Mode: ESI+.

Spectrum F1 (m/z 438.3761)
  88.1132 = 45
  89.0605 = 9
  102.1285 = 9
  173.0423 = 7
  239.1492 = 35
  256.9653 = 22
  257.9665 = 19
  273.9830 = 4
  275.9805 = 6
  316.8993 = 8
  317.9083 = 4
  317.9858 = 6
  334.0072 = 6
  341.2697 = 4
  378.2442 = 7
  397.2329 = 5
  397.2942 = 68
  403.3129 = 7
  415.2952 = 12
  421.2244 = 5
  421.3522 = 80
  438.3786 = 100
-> Losses from the precursor: NH3 to 421.3522. By mass alone: 102.1285 C6H16N+, 89.0605 C4H9O2+, 88.1132 C5H14N+. Retention 983 s.

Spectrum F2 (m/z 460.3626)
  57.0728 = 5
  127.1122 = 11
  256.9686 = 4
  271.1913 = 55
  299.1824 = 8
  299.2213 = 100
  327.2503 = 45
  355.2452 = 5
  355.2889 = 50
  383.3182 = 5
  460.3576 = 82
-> Ranked ion formulas (unconfirmed): C25H50NO6+ (score 0.54, explains 52%). Assuming C25H50NO6+: main product ions: 383.3182 C23H43O4+, 299.2213 C17H31O4+, 271.1913 C15H27O4+, 127.1122 C8H15O+. Retention 1099 s.

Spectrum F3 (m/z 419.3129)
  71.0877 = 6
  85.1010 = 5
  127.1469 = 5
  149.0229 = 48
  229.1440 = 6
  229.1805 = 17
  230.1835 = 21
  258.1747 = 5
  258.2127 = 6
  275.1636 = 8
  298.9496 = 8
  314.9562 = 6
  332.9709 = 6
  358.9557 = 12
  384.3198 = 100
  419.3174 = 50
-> C26H43O4+; most likely C26H42O4 as [M+H]+. No structure assigned. Retention 973 s.

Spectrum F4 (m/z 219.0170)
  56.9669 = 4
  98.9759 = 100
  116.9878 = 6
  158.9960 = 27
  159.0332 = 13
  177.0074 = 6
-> Likely metal adduct ion. Confidence 0.66. Retention 1083 s.

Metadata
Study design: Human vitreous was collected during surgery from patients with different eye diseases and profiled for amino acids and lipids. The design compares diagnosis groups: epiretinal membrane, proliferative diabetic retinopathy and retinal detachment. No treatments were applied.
Run type: pooled QC
Method: positive mode
Data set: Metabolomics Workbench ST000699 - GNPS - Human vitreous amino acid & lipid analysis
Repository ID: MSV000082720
